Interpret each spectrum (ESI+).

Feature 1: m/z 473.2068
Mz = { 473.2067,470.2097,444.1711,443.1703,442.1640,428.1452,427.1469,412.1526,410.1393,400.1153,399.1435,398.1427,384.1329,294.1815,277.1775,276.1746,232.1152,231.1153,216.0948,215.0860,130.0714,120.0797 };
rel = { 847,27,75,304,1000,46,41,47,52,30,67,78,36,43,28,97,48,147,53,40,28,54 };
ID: Losses from the precursor: CH5N to 442.1640. Formula candidates: C28H29N2O5+ 0.15. RT 3.9 min.

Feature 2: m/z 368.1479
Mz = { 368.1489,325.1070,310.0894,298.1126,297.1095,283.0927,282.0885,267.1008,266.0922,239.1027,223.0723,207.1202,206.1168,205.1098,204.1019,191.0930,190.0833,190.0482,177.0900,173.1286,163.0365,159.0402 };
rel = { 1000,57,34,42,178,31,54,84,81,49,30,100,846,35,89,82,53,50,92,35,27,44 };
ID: C21H22NO5+; most likely C21H21NO5 as [M+H]+. No structure assigned. RT 3.9 min.
Peak assignments: m/z 177.0900 C11H13O2+; m/z 190.0482 C10H8NO3+; m/z 204.1019 C12H14NO2+; m/z 206.1168 C12H16NO2+; m/z 267.1008 C17H15O3+; m/z 297.1095 C18H17O4+ (C3H5NO lost); m/z 325.1070 C19H17O5+ (C2H5N lost); m/z 368.1489 C21H22NO5+ precursor

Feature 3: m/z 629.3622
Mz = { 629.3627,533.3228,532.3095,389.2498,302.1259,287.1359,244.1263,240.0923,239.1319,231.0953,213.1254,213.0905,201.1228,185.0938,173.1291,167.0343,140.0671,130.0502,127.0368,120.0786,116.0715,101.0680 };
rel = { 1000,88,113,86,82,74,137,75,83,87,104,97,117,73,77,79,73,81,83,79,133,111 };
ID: [M+Na]+ of C30H50N6O7; a weak lead is CC(C)C(NC(=O)C1CCCN1)C(=O)NC(C(=O)NC(C(=O)N1CCCC1C(=O)N1CCCC1C(=O)O)C(C)C)C(C)C or something close to it. This ion alone may not settle the call. RT 4.0 min.
Peak assignments: m/z 116.0715 C5H10NO2+; m/z 120.0786 C6H11NNa+; m/z 130.0502 C5H8NO3+; m/z 185.0938 C11H14NaO+; m/z 201.1228 C9H17N2O3+; m/z 213.0905 C14H13O2+; m/z 240.0923 C5H14N5O6+; m/z 629.3627 C30H50N6NaO7+ precursor

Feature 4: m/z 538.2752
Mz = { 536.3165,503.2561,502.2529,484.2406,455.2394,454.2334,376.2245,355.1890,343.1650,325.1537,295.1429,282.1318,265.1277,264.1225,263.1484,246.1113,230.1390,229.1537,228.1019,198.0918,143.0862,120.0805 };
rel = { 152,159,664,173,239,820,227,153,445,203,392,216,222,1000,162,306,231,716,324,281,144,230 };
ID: Tentative composition C26H40N3O9+. RT 4.0 min.
Candidates for C26H39N3O9 [M+H]+, with the chance of each: CC(C)CC(NC(=O)C1CCCN1C(=O)C(Cc1ccccc1)NCC(=O)C(O)C(O)C(O)CO)C(=O)O (in silico) (0.06); CCC(C)C(NC(=O)C1CCCN1C(=O)C(Cc1ccccc1)NCC(=O)C(O)C(O)C(O)CO)C(=O)O (in silico) (0.06); none of these (0.88)
Peak assignments: m/z 120.0805 C8H10N+; m/z 143.0862 C11H11+; m/z 198.0918 C13H12NO+; m/z 228.1019 C14H14NO2+; m/z 229.1537 C11H21N2O3+; m/z 230.1390 C11H20NO4+; m/z 246.1113 C14H16NO3+; m/z 263.1484 C12H23O6+; m/z 264.1225 C14H18NO4+; m/z 282.1318 C14H20NO5+; m/z 295.1429 C18H19N2O2+; m/z 325.1537 C16H23NO6+•; m/z 343.1650 C19H23N2O4+; m/z 355.1890 C22H27O4+; m/z 454.2334 C25H32N3O5+ (CH8O4 lost); m/z 502.2529 C26H36N3O7+ (2 H2O lost)

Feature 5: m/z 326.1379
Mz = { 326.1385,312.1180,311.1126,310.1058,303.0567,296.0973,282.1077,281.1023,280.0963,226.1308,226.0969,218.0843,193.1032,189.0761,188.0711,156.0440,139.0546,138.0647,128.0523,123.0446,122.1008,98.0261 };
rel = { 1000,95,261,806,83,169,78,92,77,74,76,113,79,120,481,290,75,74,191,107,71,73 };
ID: C19H20NO4+; most likely C19H19NO4 as [M+H]+. No structure assigned. RT 4.0 min.
Candidates for C19H19NO4 [M+H]+, with the chance of each: 4-[(3,4-dimethoxyphenyl)methyl]-6-methoxyisoquinolin-7-ol, COc1cc2c(Cc3ccc(OC)c(OC)c3)cncc2cc1O (0.11); 3'-Hydroxypapaverine, COc1ccc(Cc2nccc3cc(OC)c(OC)cc23)cc1O (0.05); 1-[(3,4-dimethoxyphenyl)methyl]-6-methoxyisoquinolin-7-ol, COc1cc2ccnc(Cc3ccc(OC)c(OC)c3)c2cc1O (0.04); none of these (0.80)
Peak assignments: m/z 123.0446 C7H7O2+; m/z 139.0546 C11H7+; m/z 156.0440 C10H6NO+; m/z 188.0711 C11H10NO2+; m/z 280.0963 C17H14NO3+ (C2H6O lost); m/z 281.1023 C17H15NO3+•; m/z 310.1058 C18H16NO4+ (CH4 lost); m/z 311.1126 C18H17NO4+•; m/z 326.1385 C19H20NO4+ precursor

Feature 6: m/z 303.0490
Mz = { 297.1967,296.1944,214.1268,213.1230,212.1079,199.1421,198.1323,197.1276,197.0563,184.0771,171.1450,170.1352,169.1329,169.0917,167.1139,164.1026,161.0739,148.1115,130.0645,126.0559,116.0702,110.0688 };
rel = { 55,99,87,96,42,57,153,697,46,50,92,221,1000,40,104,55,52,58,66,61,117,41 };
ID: Fragments with one fitting formula: 126.0559 C6H8NO2+, 116.0702 C5H10NO2+. RT 4.0 min.

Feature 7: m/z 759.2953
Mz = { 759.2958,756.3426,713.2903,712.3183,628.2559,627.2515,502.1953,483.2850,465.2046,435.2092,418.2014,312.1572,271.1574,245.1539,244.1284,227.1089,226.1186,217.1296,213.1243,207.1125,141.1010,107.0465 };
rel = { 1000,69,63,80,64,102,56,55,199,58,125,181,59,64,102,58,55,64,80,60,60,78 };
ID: Losses from the precursor: CH2O2 to 713.2903, C5H8O4 to 627.2515. RT 4.1 min.

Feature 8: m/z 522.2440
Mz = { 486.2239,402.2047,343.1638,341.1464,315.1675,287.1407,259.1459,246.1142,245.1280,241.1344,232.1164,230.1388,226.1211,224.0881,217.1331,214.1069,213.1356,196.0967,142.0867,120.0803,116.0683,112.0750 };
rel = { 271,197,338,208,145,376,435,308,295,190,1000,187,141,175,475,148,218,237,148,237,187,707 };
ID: C25H36N3O9+; most likely C25H35N3O9 as [M+H]+. No structure assigned. RT 4.2 min.
Candidates for C25H35N3O9 [M+H]+, with the chance of each: O=C(CN1CCCC1C(=O)NC(Cc1ccccc1)C(=O)N1CCCC1C(=O)O)C(O)C(O)C(O)CO (in silico) (0.16); none of these (0.84)
Peak assignments: m/z 112.0750 C6H10NO+; m/z 120.0803 C8H10N+; m/z 142.0867 C7H12NO2+; m/z 196.0967 C10H14NO3+; m/z 214.1069 C10H16NO4+; m/z 217.1331 C13H17N2O+; m/z 224.0881 C6H14N3O6+; m/z 226.1211 C15H16NO+; m/z 230.1388 C11H20NO4+; m/z 232.1164 C10H18NO5+; m/z 241.1344 C15H17N2O+; m/z 245.1280 C14H17N2O2+; m/z 246.1142 C17H14N2+•; m/z 259.1459 C20H19+; m/z 343.1638 C19H23N2O4+; m/z 402.2047 C23H30O6+•; m/z 486.2239 C25H32N3O7+ (2 H2O lost)

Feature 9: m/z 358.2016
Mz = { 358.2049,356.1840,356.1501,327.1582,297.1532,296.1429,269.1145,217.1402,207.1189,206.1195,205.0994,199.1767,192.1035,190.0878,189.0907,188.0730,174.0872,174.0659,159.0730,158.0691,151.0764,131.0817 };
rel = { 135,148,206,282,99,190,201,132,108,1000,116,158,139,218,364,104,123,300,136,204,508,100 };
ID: Losses from the precursor: CH5N to 327.1582. RT 4.2 min.

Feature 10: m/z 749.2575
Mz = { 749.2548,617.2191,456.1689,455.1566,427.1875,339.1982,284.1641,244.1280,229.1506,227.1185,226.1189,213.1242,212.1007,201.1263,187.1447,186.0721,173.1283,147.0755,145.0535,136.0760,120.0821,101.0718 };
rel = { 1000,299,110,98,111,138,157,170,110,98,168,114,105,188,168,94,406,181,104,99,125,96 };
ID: Fragments with one fitting formula: 147.0755 C5H11N2O3+, 136.0760 C8H10NO+, 101.0718 C4H9N2O+. RT 4.2 min.

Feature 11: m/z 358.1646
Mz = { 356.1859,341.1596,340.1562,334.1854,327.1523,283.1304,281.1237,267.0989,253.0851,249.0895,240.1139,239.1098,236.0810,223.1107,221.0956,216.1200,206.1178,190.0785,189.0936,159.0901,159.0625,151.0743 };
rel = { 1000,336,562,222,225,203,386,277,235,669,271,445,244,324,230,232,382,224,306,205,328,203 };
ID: Tentative composition C20H24NO5+. RT 4.3 min.

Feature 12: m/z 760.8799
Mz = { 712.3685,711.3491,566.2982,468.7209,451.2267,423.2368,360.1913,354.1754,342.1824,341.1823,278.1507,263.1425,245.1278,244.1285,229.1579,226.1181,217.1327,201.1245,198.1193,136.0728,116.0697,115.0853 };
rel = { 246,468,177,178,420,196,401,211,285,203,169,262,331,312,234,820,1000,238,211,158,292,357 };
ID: Fragments with one fitting formula: 116.0697 C5H10NO2+, 115.0853 C5H11N2O+. RT 4.3 min.

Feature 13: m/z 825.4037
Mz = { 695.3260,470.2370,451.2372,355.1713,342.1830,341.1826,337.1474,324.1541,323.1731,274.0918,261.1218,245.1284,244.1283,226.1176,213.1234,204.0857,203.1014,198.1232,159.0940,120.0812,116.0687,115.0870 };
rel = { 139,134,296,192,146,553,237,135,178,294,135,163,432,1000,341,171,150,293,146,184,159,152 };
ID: Fragments with one fitting formula: 120.0812 C8H10N+, 115.0870 C5H11N2O+. RT 4.3 min.

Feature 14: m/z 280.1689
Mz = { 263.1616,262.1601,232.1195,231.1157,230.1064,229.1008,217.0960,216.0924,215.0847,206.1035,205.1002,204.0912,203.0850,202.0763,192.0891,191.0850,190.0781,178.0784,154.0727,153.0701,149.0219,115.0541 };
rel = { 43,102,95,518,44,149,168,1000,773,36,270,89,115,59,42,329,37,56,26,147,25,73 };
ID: [M+H]+ of C19H21NO; best candidate, uncertain: E-10-Hydroxynortriptyline, CNCCC=C1c2ccccc2CC(O)c2ccccc21. Class: Dibenzocycloheptenes. RT 4.3 min.
Candidates for C19H21NO [M+H]+, with the chance of each: E-10-Hydroxynortriptyline, CNCCC=C1c2ccccc2CC(O)c2ccccc21 (0.51); none of these (0.49)
Peak assignments: m/z 115.0541 C9H7+; m/z 153.0701 C12H9+; m/z 191.0850 C15H11+ (C4H11NO lost); m/z 203.0850 C16H11+ (C3H11NO lost); m/z 205.1002 C16H13+ (C3H9NO lost); m/z 216.0924 C17H12+•; m/z 231.1157 C18H15+ (CH7NO lost); m/z 262.1601 C19H20N+ (H2O lost)

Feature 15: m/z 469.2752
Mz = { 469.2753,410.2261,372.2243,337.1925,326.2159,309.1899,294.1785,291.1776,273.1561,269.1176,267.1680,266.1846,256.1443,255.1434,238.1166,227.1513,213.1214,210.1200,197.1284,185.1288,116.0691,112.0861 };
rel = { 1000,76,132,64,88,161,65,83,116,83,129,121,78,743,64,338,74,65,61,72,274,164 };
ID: Unassigned. RT 4.4 min.

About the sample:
The study covers: Homo sapiens, Rattus norvegicus
MS platform: maXis
Preparation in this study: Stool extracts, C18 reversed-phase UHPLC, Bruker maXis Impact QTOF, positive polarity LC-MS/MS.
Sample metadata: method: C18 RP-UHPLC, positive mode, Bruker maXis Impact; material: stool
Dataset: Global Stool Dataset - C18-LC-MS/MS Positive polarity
